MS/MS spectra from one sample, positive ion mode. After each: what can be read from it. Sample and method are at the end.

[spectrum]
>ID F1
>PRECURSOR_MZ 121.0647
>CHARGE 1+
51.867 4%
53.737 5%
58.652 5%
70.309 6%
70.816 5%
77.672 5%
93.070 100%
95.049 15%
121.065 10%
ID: Composition C8H9O+; not identified further. Elutes at 251 s.
Peak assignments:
93.070 = C7H9+ (CO lost)
95.049 = C6H7O+ (C2H2 lost)
121.065 = precursor

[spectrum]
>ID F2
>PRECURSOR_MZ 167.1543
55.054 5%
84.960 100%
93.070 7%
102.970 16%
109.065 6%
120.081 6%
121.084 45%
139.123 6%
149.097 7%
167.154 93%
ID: Tentative composition C10H19N2+. Some main peaks are unassigned, so the spectrum may be mixed. Elutes at 259 s.

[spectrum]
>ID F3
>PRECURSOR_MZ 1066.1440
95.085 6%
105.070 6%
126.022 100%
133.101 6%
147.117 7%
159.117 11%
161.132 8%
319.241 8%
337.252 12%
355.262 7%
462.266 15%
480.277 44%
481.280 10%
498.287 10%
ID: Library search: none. No confident formula. Small ions: 161.132 C12H17+, 159.117 C12H15+, 147.117 C11H15+, 133.101 C10H13+, 105.070 C8H9+, 95.085 C7H11+. Elutes at 303 s.

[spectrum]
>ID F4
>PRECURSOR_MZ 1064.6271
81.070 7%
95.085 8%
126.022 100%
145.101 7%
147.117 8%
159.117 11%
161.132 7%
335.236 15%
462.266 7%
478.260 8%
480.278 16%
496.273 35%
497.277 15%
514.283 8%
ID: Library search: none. No confident formula. Small ions: 161.132 C12H17+, 159.117 C12H15+, 147.117 C11H15+, 145.101 C11H13+, 95.085 C7H11+, 81.070 C6H9+. Elutes at 319 s.

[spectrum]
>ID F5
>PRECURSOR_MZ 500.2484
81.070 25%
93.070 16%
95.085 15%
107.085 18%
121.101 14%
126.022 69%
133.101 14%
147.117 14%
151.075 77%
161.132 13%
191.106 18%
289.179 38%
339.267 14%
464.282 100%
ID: Likely formula C24H34O10 ([M+NH4]+, ion C24H38NO10+). This scan alone may not settle the call. Elutes at 325 s.
Peak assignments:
81.070 = C6H9+
93.070 = C7H9+
95.085 = C7H11+
107.085 = C8H11+
121.101 = C9H13+
133.101 = C10H13+
147.117 = C11H15+
151.075 = C9H11O2+
161.132 = C12H17+
191.106 = C12H15O2+
289.179 = C18H25O3+

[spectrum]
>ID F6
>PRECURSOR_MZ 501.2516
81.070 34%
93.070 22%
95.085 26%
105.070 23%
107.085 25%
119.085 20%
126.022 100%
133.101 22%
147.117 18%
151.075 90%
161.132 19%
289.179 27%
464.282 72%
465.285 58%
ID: Likely formula C24H34O10 ([M+NH4]+, ion C24H38NO10+). The selected precursor is its M+1 isotope peak. Elutes at 325 s.

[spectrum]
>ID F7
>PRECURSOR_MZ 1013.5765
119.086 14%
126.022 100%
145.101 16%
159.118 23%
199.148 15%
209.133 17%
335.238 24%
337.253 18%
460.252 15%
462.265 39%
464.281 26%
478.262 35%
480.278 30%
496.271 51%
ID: Tentative composition C52H89N2O13S2+. This ion alone may not settle the call. Elutes at 325 s.
Peak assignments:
119.086 = C9H11+
126.022 = C2H8NO3S+
145.101 = C11H13+
199.148 = C15H19+
209.133 = C16H17+
337.253 = C24H33O+
460.252 = C26H38NO4S+
462.265 = C29H36NO4+
464.281 = C26H42NO4S+
478.262 = C26H40NO5S+
480.278 = C26H42NO5S+

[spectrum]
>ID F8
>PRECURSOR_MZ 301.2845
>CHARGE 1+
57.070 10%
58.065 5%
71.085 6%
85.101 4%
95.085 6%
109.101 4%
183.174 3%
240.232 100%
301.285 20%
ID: [M+H]+ of C17H36N2O2; probably lauramidopropyl dimethylamine oxide, CCCCCCCCCCCC(=O)NCCC[N+](C)(C)[O-] or a near isomer. Elutes at 362 s.
Peak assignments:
57.070 = C4H9+
58.065 = C3H8N+
71.085 = C5H11+
85.101 = C6H13+
95.085 = C7H11+
240.232 = C15H30NO+ (C2H7NO lost)
301.285 = precursor
Possible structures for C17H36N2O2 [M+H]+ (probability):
lauramidopropyl dimethylamine oxide, CCCCCCCCCCCC(=O)NCCC[N+](C)(C)[O-] (77%)
other (23%)

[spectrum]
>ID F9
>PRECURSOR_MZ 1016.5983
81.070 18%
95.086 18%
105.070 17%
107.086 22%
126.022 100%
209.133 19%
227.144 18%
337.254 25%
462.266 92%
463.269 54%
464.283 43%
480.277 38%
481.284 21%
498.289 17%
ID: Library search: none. No confident formula. Small ions: 107.086 C8H11+, 105.070 C8H9+, 95.086 C7H11+, 81.070 C6H9+. Elutes at 368 s.

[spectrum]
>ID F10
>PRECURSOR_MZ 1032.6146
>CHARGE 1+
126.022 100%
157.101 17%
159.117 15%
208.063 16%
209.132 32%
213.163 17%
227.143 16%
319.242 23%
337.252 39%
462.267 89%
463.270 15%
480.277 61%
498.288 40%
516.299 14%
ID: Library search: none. No confident formula. Small ions: 159.117 C12H15+, 157.101 C12H13+. Elutes at 371 s.

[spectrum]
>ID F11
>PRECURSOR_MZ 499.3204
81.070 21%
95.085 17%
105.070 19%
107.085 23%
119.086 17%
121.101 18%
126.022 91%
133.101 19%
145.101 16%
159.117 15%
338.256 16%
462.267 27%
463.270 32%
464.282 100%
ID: Tentative composition C26H47N2O5S+. Elutes at 378 s.
Peak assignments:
81.070 = C6H9+
95.085 = C7H11+
105.070 = C8H9+
107.085 = C8H11+
119.086 = C9H11+
121.101 = C9H13+
126.022 = C2H8NO3S+
133.101 = C10H13+
145.101 = C11H13+
159.117 = C12H15+
338.256 = C19H34N2O3+•
464.282 = C26H42NO4S+ (H2O + NH3 lost)
Possible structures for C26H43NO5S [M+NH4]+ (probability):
CC(CCC(=O)NCCS(=O)(=O)O)C1CCC2C3CC=C4CC(O)CCC4(C)C3CCC12C (8%)
CC(CCC(=O)NCCS(=O)(=O)O)C1CCC2C3C(O)CC4CC=CCC4(C)C3CCC12C (in silico) (3%)
other (89%)

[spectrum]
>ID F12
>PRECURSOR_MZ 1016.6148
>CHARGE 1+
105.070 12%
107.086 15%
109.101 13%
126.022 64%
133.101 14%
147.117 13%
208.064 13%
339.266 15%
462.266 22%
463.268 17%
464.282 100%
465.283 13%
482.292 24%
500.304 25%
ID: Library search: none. No confident formula. Small ions: 147.117 C11H15+, 133.101 C10H13+, 109.101 C8H13+, 107.086 C8H11+, 105.070 C8H9+. Elutes at 380 s.

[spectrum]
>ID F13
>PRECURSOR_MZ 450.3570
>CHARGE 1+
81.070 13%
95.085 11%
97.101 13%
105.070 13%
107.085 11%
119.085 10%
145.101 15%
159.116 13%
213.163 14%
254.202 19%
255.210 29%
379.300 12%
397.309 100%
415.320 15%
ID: Likely formula C27H44O4 ([M+NH4]+, ion C27H48NO4+). Elutes at 416 s.
Peak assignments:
81.070 = C6H9+
95.085 = C7H11+
97.101 = C7H13+
105.070 = C8H9+
107.085 = C8H11+
119.085 = C9H11+
145.101 = C11H13+
159.116 = C12H15+
213.163 = C16H21+
379.300 = C27H39O+ (H9NO3 lost)
397.309 = C27H41O2+ (2 H2O + NH3 lost)
415.320 = C27H43O3+ (H2O + NH3 lost)
Possible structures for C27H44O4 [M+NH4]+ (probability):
3beta,7alpha-Dihydroxy-5-cholestenoate, CC(CCCC(C)C1CCC2C3C(O)C=C4CC(O)CCC4(C)C3CCC12C)C(=O)O (11%)
other (89%)

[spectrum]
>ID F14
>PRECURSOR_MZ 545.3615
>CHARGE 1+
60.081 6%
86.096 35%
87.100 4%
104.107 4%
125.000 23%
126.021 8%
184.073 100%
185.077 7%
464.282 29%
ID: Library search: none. No confident formula. Small ions: 86.096 C5H12N+, 60.081 C3H10N+. Elutes at 432 s.

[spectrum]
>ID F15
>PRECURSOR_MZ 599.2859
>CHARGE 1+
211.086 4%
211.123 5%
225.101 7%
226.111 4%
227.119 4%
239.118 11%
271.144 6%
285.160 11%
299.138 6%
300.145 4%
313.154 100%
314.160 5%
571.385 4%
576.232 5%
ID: [M+H]+ of C34H38N4O6; a weak lead is C=CC1=C(C)C(=Cc2[nH]c(Cc3[nH]c(C=C4NC(=O)C(C=C)=C4C)c(C)c3CCC(=O)OC)c(CCC(=O)O)c2C)NC1=O or something close to it. Elutes at 450 s.
Peak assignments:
211.086 = C13H11N2O+
211.123 = C14H15N2+
225.101 = C14H13N2O+
239.118 = C15H15N2O+
271.144 = C16H19N2O2+
285.160 = C17H21N2O2+
299.138 = C17H19N2O3+
313.154 = C18H21N2O3+
Possible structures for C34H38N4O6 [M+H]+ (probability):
C=CC1=C(C)C(=Cc2[nH]c(Cc3[nH]c(C=C4NC(=O)C(C)=C4C=C)c(C)c3CCC(=O)O)c(CCC(=O)OC)c2C)NC1=O (11%)
C=CC1=C(C)C(=O)NC1=Cc1[nH]c(C(C)c2[nH]c(C=C3NC(=O)C(C)=C3C=C)c(C)c2CCC(=O)O)c(CCC(=O)O)c1C (8%)
C=CC1=C(C)C(=Cc2[nH]c(Cc3[nH]c(C=C4NC(=O)C(C)=C4C=C)c(C)c3CCC(=O)OC)c(CCC(=O)O)c2C)NC1=O (8%)
C=CC1=C(C)C(=Cc2[nH]c(Cc3[nH]c(C=C4NC(=O)C(C=C)=C4C)c(C)c3CCC(=O)OC)c(CCC(=O)O)c2C)NC1=O (6%)
C=CC1=C(C)C(=O)NC1=Cc1[nH]c(Cc2[nH]c(C=C3NC(=O)C(C)=C3C=C)c(C)c2CCC(=O)OC)c(CCC(=O)O)c1C (4%)
other (63%)

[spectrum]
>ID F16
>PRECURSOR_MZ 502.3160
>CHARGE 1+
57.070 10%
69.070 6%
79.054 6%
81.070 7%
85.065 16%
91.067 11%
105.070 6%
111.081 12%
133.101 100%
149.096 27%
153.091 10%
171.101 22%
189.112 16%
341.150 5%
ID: [M+NH4]+ of C29H40O6, probably CCCc1ccc(C2OC(C(O)CO)C3OC(c4ccc(CCC)cc4)OC(CCC)C3O2)cc1. Class: Benzene and substituted derivatives. Elutes at 496 s.
Peak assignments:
57.070 = C4H9+
69.070 = C5H9+
79.054 = C6H7+
81.070 = C6H9+
85.065 = C5H9O+
105.070 = C8H9+
111.081 = C7H11O+
133.101 = C10H13+
149.096 = C10H13O+
153.091 = C9H13O2+
171.101 = C9H15O3+
189.112 = C9H17O4+
Possible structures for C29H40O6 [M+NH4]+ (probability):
CCCc1ccc(C2OC(C(O)CO)C3OC(c4ccc(CCC)cc4)OC(CCC)C3O2)cc1 (78%)
other (22%)

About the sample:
Species: Mus musculus
Mass spectrometer: Q Exactive
Extract: 70% methanol
Material: gallbladder
Genotype: wild type
Study: BAAT knockout mouse metabolome
